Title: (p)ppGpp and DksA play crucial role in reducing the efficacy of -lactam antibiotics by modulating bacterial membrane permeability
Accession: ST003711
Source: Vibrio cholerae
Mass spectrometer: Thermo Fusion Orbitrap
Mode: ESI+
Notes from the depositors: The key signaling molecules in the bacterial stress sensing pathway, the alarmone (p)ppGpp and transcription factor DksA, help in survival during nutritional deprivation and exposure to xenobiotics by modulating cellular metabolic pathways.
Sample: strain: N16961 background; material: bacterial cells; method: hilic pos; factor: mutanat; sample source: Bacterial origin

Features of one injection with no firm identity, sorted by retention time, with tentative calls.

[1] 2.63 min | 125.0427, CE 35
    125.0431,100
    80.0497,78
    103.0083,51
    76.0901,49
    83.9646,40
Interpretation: Composition C6H6NO2+; not identified further. The selected precursor is its M+1 isotope peak.

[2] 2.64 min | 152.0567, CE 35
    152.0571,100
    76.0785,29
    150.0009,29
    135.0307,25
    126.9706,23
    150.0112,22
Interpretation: Best ion formula, uncertain: C5H6N5O+.

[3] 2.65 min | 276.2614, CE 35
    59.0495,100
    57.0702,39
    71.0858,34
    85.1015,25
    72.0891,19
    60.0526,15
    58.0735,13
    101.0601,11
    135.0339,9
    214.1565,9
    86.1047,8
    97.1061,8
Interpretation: Ion C16H35O3+, likely [M+H]+ of C16H34O3; structure open. The selected precursor is its M+1 isotope peak.

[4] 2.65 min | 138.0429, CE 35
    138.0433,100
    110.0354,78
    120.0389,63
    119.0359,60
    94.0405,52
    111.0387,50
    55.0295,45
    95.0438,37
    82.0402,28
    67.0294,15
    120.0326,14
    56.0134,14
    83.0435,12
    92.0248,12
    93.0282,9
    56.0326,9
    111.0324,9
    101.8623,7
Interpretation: Unassigned. The spectrum may be mixed.

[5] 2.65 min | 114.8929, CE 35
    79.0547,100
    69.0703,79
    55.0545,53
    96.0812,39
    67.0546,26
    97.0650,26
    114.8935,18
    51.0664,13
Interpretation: No annotation. The spectrum may be mixed.

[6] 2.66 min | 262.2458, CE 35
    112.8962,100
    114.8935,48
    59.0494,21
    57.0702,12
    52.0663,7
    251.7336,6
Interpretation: Composition C15H33O3+; not identified further. The selected precursor is its M+1 isotope peak.

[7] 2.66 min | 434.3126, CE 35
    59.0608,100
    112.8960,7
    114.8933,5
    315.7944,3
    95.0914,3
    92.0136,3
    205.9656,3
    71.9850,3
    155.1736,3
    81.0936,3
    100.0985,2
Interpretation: Best ion formula, uncertain: C23H40N5O3+. Another ion of the same compound would help confirm this.
Fragment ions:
  59.0608: C2H7N2+

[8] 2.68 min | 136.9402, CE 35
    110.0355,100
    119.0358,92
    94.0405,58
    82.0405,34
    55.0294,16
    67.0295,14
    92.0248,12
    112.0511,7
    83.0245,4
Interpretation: Not annotated. The spectrum may be mixed.

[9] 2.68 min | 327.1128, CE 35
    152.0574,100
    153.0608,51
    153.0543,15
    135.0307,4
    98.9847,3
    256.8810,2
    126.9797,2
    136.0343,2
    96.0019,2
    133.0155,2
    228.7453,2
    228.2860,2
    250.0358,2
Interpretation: Best ion formula, uncertain: C12H16N5O6+. The selected precursor is its M+1 isotope peak.

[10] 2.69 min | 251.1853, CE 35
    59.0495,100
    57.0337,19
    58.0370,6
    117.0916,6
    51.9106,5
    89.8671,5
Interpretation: [M+H]+ of C12H26O5; a weak lead is Tetrapropylene glycol, CC(O)COC(C)COC(C)COC(C)CO or something close to it. Class: Organooxygen compounds.
Candidates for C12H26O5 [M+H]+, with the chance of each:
  0.38 Tetrapropylene glycol, CC(O)COC(C)COC(C)COC(C)CO
  0.07 CC(O)COCC(C)OC(C)COCC(C)O
  0.06 1-[2-[2-(2-hydroxypropoxy)propoxy]propoxy]propan-2-ol, CC(O)COCC(C)OCC(C)OCC(C)O
  0.04 3-[3-[3-(3-hydroxypropoxy)propoxy]propoxy]propan-1-ol, OCCCOCCCOCCCOCCCO
  0.45 something else
Fragment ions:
  57.0337: C3H5O+
  59.0495: C3H7O+
  117.0916: C6H13O2+

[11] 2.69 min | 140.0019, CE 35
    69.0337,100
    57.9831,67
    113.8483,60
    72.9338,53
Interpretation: Likely inorganic or metal-containing ion.

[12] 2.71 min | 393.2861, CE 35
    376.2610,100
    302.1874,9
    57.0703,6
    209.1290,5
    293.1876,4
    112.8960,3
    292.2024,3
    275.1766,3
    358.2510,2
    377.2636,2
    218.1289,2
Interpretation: Tentatively CC(C)(C)C(=O)Nc1cc(NC(=O)C(C)(C)C)cc(NC(=O)C(C)(C)C)c1 (C21H33N3O3, [M+NH4]+). Class: Benzene and substituted derivatives.
Candidates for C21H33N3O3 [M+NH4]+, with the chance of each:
  0.66 CC(C)(C)C(=O)Nc1cc(NC(=O)C(C)(C)C)cc(NC(=O)C(C)(C)C)c1
  0.05 N-[3,5-bis(2-methylbutanoylamino)phenyl]-2-methylbutanamide, CCC(C)C(=O)Nc1cc(NC(=O)C(C)CC)cc(NC(=O)C(C)CC)c1
  0.29 something else
Fragment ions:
  57.0703: C4H9+
  209.1290: C11H17N2O2+
  293.1876: C16H25N2O3+
  376.2610: C21H34N3O3+ loss of NH3

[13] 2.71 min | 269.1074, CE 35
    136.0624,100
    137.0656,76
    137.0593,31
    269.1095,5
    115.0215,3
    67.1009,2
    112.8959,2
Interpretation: Likely Adenosine, Nc1ncnc2c1ncn2C1OC(CO)C(O)C1O (C10H13N5O4, [M+H]+). The selected precursor is its M+1 isotope peak.

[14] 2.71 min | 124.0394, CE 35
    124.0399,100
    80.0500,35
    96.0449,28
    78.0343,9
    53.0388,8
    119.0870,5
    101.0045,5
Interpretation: Likely nicotinic acid, O=C(O)c1cccnc1 or a close isomer (C6H5NO2, [M+H]+). Class: Pyridines and derivatives.
Candidates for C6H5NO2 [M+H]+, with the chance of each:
  0.47 nicotinic acid, O=C(O)c1cccnc1
  0.07 Isonicotinic acid, O=C(O)c1ccncc1
  0.03 1,4-dihydrofuro[3,4-b]pyrrol-6-one, O=C1OCc2cc[nH]c21
  0.43 something else
Fragment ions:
  53.0388: C4H5+ loss of C2HNO2
  78.0343: C5H4N+ loss of CH2O2
  80.0500: C5H6N+ loss of CO2
  96.0449: C5H6NO+ loss of CO
  124.0399: precursor

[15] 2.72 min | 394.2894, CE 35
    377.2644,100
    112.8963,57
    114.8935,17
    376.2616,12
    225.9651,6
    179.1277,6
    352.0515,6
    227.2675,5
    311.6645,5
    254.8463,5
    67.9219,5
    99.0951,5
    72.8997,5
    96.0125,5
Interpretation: Best ion formula, uncertain: C21H37N4O3+. The selected precursor is its M+1 isotope peak.

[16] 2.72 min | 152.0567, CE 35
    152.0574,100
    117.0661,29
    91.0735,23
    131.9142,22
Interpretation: Best ion formula, uncertain: C5H6N5O+. This scan alone may not settle the call.

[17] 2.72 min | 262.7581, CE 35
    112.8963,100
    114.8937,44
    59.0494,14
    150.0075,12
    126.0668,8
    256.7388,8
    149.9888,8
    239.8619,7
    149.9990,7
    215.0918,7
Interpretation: Not annotated. The spectrum may be mixed.

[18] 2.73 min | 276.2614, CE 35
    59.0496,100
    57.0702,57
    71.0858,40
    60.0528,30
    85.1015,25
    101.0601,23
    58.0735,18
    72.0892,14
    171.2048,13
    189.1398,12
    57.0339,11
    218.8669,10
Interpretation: Ion C16H35O3+, likely [M+H]+ of C16H34O3; structure open. The selected precursor is its M+1 isotope peak.

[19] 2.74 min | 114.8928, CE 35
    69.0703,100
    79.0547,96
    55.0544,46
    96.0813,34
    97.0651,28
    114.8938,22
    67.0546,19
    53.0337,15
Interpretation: Unassigned.

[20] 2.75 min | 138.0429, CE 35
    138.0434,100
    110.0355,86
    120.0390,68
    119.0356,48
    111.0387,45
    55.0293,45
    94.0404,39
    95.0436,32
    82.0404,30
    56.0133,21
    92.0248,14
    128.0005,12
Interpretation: No confident match or formula. The spectrum may be mixed.

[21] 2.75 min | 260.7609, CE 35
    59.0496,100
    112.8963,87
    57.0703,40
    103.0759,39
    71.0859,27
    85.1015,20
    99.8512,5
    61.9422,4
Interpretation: Unknown. The spectrum may be mixed.

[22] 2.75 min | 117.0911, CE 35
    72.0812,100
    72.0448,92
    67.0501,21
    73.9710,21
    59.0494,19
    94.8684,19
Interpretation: Best ion formula, uncertain: C6H13O2+. May be an in-source fragment. Some main peaks are unassigned, so the spectrum may be mixed.

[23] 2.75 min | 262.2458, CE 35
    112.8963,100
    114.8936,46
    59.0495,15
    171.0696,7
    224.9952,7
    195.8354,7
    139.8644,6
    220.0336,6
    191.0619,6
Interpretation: Composition C15H33O3+; not identified further. The selected precursor is its M+1 isotope peak.

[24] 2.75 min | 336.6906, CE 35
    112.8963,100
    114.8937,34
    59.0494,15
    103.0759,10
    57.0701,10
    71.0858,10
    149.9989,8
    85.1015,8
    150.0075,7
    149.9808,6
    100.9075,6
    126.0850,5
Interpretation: Likely inorganic or metal-containing ion.

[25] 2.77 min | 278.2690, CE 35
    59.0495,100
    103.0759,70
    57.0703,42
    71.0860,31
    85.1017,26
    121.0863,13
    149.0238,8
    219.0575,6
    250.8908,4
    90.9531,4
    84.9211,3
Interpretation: [M+NH4]+ of C15H32O3; a weak lead is 1-[2-(2-methoxyethoxy)ethoxy]decane, CCCCCCCCCCOCCOCCOC or something close to it. Class: Organooxygen compounds.
Candidates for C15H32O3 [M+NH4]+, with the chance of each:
  0.52 1-[2-(2-methoxyethoxy)ethoxy]decane, CCCCCCCCCCOCCOCCOC
  0.04 2-(1-decoxypropan-2-yloxy)ethanol, CCCCCCCCCCOCC(C)OCCO
  0.44 something else
Fragment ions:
  57.0703: C4H9+
  59.0495: C3H7O+
  71.0860: C5H11+
  85.1017: C6H13+
  103.0759: C5H11O2+
  121.0863: C5H13O3+
